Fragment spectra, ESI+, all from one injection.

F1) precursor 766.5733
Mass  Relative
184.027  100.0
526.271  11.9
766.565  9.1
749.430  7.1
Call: Best ion formula, uncertain: C44H81NO7P+. Observed at 1507 s.

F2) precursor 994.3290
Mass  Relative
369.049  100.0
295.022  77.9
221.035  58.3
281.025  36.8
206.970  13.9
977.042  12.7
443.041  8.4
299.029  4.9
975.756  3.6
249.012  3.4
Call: Reads as siloxane background ion. A better scan would help confirm this. Observed at 1524 s.

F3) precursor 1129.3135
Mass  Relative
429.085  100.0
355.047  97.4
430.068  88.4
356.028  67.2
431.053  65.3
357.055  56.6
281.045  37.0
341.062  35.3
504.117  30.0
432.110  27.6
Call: Reads as siloxane background ion. A better scan would help confirm this. Observed at 1527 s.

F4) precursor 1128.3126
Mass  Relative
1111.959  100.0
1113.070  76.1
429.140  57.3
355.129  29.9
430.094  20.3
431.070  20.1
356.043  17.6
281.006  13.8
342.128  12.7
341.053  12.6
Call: Reads as siloxane background ion. A better scan would help confirm this. Observed at 1536 s.

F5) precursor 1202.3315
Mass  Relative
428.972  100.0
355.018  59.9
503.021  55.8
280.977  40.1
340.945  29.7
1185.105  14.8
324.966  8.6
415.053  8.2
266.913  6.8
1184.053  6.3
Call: Reads as siloxane background ion. A better scan would help confirm this. Observed at 1550 s.

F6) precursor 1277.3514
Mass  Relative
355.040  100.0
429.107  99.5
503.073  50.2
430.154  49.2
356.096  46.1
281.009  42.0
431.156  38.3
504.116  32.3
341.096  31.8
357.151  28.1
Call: Reads as siloxane background ion. A better scan would help confirm this. Observed at 1565 s.

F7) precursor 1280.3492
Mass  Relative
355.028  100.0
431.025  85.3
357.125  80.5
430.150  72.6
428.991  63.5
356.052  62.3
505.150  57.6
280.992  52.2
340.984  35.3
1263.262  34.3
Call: Reads as siloxane background ion. A better scan would help confirm this. Observed at 1570 s.

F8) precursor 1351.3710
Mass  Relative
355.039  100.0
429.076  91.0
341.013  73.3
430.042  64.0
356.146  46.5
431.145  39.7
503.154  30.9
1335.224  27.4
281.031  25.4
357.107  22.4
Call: Reads as siloxane background ion. A better scan would help confirm this. Observed at 1583 s.

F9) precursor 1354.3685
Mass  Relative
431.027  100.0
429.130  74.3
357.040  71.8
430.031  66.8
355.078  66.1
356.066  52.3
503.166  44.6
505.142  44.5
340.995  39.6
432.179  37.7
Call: Reads as siloxane background ion. A better scan would help confirm this. Observed at 1589 s.

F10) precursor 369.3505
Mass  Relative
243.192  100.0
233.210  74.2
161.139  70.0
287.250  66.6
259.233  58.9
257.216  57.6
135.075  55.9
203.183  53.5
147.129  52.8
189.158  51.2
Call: Composition C27H45+; not identified further. A better scan would help confirm this. Some main peaks are unassigned, so the spectrum may be mixed. Observed at 1594 s.

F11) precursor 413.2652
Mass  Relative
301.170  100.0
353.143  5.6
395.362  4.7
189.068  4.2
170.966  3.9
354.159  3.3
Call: Best ion formula, uncertain: C24H38NaO4+. A better scan would help confirm this. Observed at 1609 s.

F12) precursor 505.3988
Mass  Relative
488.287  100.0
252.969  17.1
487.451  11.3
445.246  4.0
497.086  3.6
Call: Best ion formula, uncertain: C30H53N2O4+. A better scan would help confirm this. Some main peaks are unassigned, so the spectrum may be mixed. Observed at 1631 s.

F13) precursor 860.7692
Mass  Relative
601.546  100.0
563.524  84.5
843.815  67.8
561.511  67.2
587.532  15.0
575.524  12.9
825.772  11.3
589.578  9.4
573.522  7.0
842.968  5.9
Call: Composition C54H102NO6+; not identified further. A better scan would help confirm this. Observed at 1648 s.

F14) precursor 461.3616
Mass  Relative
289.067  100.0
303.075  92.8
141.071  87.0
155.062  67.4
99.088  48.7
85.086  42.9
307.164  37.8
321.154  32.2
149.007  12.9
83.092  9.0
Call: Best ion formula, uncertain: C29H49O4+. This ion alone may not settle the call. Some main peaks are unassigned, so the spectrum may be mixed. Observed at 1680 s.

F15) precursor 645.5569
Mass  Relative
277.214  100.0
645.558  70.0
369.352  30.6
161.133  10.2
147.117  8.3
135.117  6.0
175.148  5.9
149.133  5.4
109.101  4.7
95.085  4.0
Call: Tentatively the lipid CE 16:1 (C43H74O2, [M+Na]+). Observed at 1700 s.
Peaks:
  m/z 109.101 C8H13+
  m/z 135.117 C10H15+
  m/z 147.117 C11H15+
  m/z 149.133 C11H17+
  m/z 161.133 C12H17+
  m/z 175.148 C13H19+
  m/z 277.214 C16H30NaO2+
  m/z 369.352 C27H45+
  m/z 645.558 C43H74NaO2+ (precursor)

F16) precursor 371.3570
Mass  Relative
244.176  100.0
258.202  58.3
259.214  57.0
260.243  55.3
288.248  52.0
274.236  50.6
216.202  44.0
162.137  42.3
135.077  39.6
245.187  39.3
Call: Best ion formula, uncertain: C27H45+. What was isolated is the M+2 isotope of that ion. Observed at 1702 s.

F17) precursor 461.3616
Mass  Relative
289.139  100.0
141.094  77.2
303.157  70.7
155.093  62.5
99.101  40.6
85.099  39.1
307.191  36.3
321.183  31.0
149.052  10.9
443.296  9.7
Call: Best ion formula, uncertain: C29H49O4+. This ion alone may not settle the call. Some main peaks are unassigned, so the spectrum may be mixed. Observed at 1730 s.

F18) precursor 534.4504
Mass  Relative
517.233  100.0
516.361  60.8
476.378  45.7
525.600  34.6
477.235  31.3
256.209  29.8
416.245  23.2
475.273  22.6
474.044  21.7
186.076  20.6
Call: Best ion formula, uncertain: C33H60NO4+. A better scan would help confirm this. Some main peaks are unassigned, so the spectrum may be mixed. Observed at 1734 s.

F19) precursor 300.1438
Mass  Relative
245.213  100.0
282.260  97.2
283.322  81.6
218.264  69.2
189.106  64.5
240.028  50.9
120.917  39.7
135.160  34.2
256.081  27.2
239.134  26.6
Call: Unassigned. Observed at 1746 s.

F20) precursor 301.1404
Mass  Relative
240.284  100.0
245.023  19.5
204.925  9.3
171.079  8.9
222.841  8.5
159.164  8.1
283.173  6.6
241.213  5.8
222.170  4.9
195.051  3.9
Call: Composition C16H22NaO4+; not identified further. This ion alone may not settle the call. Observed at 1768 s.

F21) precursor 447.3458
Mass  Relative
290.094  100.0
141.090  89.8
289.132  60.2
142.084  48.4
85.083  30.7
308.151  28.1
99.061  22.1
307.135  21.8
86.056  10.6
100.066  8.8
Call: Best ion formula, uncertain: C28H47O4+. Some main peaks are unassigned, so the spectrum may be mixed. Observed at 1802 s.

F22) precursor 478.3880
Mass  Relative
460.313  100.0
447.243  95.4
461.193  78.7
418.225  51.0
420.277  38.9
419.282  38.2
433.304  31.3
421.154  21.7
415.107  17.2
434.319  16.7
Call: Best ion formula, uncertain: C29H52NO4+. Some main peaks are unassigned, so the spectrum may be mixed. Observed at 1808 s.

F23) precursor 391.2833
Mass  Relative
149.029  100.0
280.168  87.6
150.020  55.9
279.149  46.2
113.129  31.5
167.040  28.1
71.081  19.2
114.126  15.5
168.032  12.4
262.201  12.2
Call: Ion C24H39O4+, likely [M+H]+ of C24H38O4; structure open. Some main peaks are unassigned, so the spectrum may be mixed. Observed at 1824 s.

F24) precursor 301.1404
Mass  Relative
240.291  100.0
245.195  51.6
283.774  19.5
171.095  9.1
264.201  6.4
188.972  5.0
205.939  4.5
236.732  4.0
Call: Composition C16H22NaO4+; not identified further. This ion alone may not settle the call. Observed at 1830 s.

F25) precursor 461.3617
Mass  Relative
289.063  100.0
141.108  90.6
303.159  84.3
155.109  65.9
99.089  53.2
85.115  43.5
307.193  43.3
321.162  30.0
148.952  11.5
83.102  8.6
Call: Best ion formula, uncertain: C29H49O4+. This ion alone may not settle the call. Some main peaks are unassigned, so the spectrum may be mixed. Observed at 1847 s.

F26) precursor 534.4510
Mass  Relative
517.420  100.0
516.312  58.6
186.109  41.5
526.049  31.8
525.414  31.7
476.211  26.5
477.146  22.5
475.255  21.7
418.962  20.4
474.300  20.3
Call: Best ion formula, uncertain: C33H60NO4+. A better scan would help confirm this. Some main peaks are unassigned, so the spectrum may be mixed. Observed at 1848 s.

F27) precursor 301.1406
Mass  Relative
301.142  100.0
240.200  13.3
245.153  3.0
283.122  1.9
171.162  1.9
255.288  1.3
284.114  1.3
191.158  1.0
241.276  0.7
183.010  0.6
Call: Composition C16H22NaO4+; not identified further. This ion alone may not settle the call. Observed at 1850 s.

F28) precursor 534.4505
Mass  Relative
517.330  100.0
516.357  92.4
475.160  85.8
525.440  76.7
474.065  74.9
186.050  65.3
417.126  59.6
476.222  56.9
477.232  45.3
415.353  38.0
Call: Best ion formula, uncertain: C33H60NO4+. A better scan would help confirm this. Some main peaks are unassigned, so the spectrum may be mixed. Observed at 1940 s.

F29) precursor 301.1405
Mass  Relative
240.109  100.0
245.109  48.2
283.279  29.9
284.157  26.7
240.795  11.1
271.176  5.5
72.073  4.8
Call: Best ion formula, uncertain: C16H22NaO4+. A better scan would help confirm this. Observed at 1951 s.

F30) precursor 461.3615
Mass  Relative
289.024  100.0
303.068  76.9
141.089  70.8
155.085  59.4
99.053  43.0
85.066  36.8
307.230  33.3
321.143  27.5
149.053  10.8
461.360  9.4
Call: Best ion formula, uncertain: C29H49O4+. This ion alone may not settle the call. Some main peaks are unassigned, so the spectrum may be mixed. Observed at 1959 s.

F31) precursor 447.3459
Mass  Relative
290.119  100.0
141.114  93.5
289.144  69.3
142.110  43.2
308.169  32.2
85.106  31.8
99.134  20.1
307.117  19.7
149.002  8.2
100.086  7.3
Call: Best ion formula, uncertain: C28H47O4+. A better scan would help confirm this. Some main peaks are unassigned, so the spectrum may be mixed. Observed at 1965 s.

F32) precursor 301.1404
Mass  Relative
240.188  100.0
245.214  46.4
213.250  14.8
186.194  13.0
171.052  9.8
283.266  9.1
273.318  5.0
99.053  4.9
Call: Best ion formula, uncertain: C16H22NaO4+. A better scan would help confirm this. Observed at 1982 s.

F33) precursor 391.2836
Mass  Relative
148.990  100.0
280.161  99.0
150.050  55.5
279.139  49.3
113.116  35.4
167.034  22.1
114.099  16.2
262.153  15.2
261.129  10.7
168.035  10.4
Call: Best ion formula, uncertain: C24H39O4+. Some main peaks are unassigned, so the spectrum may be mixed. Observed at 1986 s.

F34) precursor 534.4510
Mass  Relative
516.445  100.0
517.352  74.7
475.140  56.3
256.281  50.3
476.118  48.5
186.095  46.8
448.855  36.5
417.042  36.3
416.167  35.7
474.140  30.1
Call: Best ion formula, uncertain: C33H60NO4+. A better scan would help confirm this. Some main peaks are unassigned, so the spectrum may be mixed. Observed at 2011 s.

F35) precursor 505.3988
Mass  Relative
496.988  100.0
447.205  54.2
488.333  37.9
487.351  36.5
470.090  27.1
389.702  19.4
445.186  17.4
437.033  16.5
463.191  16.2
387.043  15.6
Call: Best ion formula, uncertain: C30H53N2O4+. A better scan would help confirm this. Some main peaks are unassigned, so the spectrum may be mixed. Observed at 2036 s.

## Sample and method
Mass spectrometer: LTQ Velos ETD
This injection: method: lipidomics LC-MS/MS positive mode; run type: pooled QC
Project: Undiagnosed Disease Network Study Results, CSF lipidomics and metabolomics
